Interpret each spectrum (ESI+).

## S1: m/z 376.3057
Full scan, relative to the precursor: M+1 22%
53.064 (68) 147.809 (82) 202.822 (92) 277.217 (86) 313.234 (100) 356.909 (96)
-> Best ion formula, uncertain: C20H42NO5+. A better scan would help confirm this. Observed at 793 s. Collision energy 30.

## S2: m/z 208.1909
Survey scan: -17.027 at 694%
55.054 (20) [C4H7+] 57.070 (9) [C4H9+] 59.049 (60) [C3H7O+] 73.028 (42) [C3H5O2+] 90.054 (5) 126.022 (100)
-> Composition C10H26NO3+; not identified further. This ion alone may not settle the call. (p = 0.98). Observed at 795 s. Collision energy 30.

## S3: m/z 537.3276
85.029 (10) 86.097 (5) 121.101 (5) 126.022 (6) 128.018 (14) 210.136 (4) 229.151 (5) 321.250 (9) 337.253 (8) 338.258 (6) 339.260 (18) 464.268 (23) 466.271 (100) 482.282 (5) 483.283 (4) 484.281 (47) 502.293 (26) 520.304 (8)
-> Formula candidates: C27H45N4O7+ 0.31. Observed at 796 s. Collision energy 30.

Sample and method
MS platform: Thermo Q Exactive Orbitrap
Run type: pooled QC
This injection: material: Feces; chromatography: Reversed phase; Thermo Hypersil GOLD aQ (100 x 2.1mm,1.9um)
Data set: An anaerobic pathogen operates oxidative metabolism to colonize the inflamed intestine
